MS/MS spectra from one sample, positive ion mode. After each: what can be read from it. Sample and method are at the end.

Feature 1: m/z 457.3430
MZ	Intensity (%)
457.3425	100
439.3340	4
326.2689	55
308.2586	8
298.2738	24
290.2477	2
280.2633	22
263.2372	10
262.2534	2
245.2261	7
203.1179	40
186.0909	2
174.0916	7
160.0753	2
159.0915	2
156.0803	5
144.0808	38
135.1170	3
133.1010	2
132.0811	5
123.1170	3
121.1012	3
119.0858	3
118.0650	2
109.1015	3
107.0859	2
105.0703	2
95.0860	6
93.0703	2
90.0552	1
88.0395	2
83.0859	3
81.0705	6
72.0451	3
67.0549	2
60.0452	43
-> C28H45N2O3+; most likely C28H44N2O3 as [M+H]+. No structure assigned. (p = 0.84). It comes off at 446 s.
Annotated peaks: m/z 60.0452 C2H6NO+; m/z 67.0549 C5H7+; m/z 72.0451 C3H6NO+; m/z 81.0705 C6H9+; m/z 83.0859 C6H11+; m/z 95.0860 C7H11+; m/z 109.1015 C8H13+; m/z 119.0858 C9H11+; m/z 121.1012 C9H13+; m/z 123.1170 C9H15+; m/z 132.0811 C9H10N+; m/z 135.1170 C10H15+; m/z 144.0808 C10H10N+; m/z 156.0803 C11H10N+; m/z 160.0753 C10H10NO+; m/z 174.0916 C11H12NO+; m/z 203.1179 C12H15N2O+; m/z 245.2261 C18H29+; m/z 263.2372 C18H31O+; m/z 280.2633 C18H34NO+; m/z 298.2738 C18H36NO2+; m/z 308.2586 C19H34NO2+; m/z 326.2689 C19H36NO3+; m/z 457.3425 precursor

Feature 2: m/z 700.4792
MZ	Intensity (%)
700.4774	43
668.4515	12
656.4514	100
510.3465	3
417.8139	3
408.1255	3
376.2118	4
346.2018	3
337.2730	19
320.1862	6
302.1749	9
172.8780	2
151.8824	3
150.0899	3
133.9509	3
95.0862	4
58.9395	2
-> Formula candidates: C41H66NO8+ (64% of fragment height). The first would be C41H65NO8 as [M+H]+. Under C41H66NO8+: assigned ions: 668.4515 C40H62NO7+, 656.4514 C39H62NO7+, 376.2118 C21H30NO5+, 337.2730 C21H37O3+, 320.1862 C18H26NO4+, 302.1749 C18H24NO3+. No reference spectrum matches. It comes off at 446 s.

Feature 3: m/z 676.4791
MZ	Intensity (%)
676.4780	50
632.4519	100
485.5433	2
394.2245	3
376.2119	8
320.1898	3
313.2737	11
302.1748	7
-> Formula candidates: C31H72N3O8P2+ (85% of fragment height). Under C31H72N3O8P2+: fragment formulas: 632.4519 C29H68N3O7P2+, 376.2119 C13H36N3O5P2+, 313.2737 C19H37O3+, 302.1748 C18H24NO3+. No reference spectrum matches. It comes off at 450 s.

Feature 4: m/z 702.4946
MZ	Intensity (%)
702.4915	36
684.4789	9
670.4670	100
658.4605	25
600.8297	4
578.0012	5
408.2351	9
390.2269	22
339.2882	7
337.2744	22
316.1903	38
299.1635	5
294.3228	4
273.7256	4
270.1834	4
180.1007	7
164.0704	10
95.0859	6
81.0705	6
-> Formula candidates: C41H68NO8+ (61% of fragment height). The first would be C41H67NO8 as [M+H]+. Under C41H68NO8+: fragments: 670.4670 C40H64NO7+, 390.2269 C22H32NO5+, 337.2744 C21H37O3+, 316.1903 C19H26NO3+, 299.1635 C19H23O3+, 164.0704 C9H10NO2+, 95.0859 C7H11+, 81.0705 C6H9+. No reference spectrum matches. It comes off at 450 s.

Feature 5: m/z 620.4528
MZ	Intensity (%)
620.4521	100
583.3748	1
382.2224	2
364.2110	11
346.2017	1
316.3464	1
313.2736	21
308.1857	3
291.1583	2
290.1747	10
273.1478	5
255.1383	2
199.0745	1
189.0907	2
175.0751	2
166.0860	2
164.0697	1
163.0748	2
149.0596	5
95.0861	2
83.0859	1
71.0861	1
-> Formula candidates: C36H62NO7+ (84% of fragment height). Under C36H62NO7+: peaks explained: 382.2224 C20H32NO6+, 364.2110 C20H30NO5+, 346.2017 C20H28NO4+, 313.2736 C19H37O3+, 308.1857 C17H26NO4+, 291.1583 C17H23O4+, 290.1747 C17H24NO3+, 273.1478 C17H21O3+, 255.1383 C17H19O2+, 199.0745 C13H11O2+, 189.0907 C12H13O2+, 175.0751 C11H11O2+, 166.0860 C9H12NO2+, 163.0748 C10H11O2+, 149.0596 C9H9O2+, 95.0861 C7H11+, 83.0859 C6H11+, 71.0861 C5H11+. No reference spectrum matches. It comes off at 450 s.

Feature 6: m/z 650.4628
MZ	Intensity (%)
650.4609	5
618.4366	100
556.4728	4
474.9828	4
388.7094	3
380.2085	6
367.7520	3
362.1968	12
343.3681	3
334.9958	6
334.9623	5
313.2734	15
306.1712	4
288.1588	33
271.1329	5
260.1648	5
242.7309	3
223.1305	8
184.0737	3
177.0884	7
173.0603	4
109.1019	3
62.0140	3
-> Best ion formula, uncertain: C37H64NO8+. (p = 0.67). It comes off at 451 s.
Annotated peaks: m/z 260.1648 C16H22NO2+; m/z 271.1329 C17H19O3+; m/z 288.1588 C17H22NO3+; m/z 313.2734 C19H37O3+; m/z 362.1968 C20H28NO5+; m/z 618.4366 C36H60NO7+ loss of CH4O; m/z 650.4609 precursor

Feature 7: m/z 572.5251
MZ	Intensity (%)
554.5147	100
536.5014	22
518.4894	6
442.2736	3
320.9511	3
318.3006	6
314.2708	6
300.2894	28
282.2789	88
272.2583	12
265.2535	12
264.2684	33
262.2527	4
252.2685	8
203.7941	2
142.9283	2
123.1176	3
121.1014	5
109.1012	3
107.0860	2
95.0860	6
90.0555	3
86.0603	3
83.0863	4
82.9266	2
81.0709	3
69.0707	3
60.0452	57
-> Tentatively the lipid Cer 34:0;O4 (C34H69NO5, [M+H]+). (p = 0.55). It comes off at 475 s.
Annotated peaks: m/z 60.0452 C2H6NO+; m/z 95.0860 C7H11+; m/z 121.1014 C9H13+; m/z 252.2685 C17H34N+; m/z 262.2527 C18H32N+; m/z 264.2684 C18H34N+; m/z 265.2535 C18H33O+; m/z 272.2583 C16H34NO2+; m/z 282.2789 C18H36NO+; m/z 300.2894 C18H38NO2+; m/z 318.3006 C18H40NO3+; m/z 554.5147 C34H68NO4+ loss of H2O

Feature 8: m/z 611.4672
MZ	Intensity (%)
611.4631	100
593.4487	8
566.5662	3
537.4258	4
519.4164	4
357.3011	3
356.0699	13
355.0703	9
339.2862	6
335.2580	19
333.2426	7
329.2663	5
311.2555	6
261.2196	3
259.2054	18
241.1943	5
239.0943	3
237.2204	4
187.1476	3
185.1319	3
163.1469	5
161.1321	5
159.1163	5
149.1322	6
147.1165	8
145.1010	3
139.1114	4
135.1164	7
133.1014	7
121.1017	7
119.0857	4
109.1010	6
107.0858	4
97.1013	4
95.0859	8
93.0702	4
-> Small ions: 161.1321 C12H17+, 149.1322 C11H17+, 147.1165 C11H15+, 145.1010 C11H13+, 139.1114 C9H15O+, 135.1164 C10H15+, 133.1014 C10H13+, 121.1017 C9H13+, 119.0857 C9H11+, 109.1010 C8H13+, 107.0858 C8H11+, 97.1013 C7H13+, 95.0859 C7H11+, 93.0702 C7H9+. Formula: undetermined. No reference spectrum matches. It comes off at 476 s.

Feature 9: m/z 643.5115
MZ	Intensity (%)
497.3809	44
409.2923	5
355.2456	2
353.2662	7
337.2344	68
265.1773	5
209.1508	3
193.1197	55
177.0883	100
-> Formula candidates: C35H72NaO8+ (95% of fragment height). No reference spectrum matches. It comes off at 504 s.

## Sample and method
Source: Celosia argentea
Mass spectrometer: Orbitrap Fusion
Run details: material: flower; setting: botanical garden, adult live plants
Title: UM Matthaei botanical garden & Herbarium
Keywords: Plant peptides
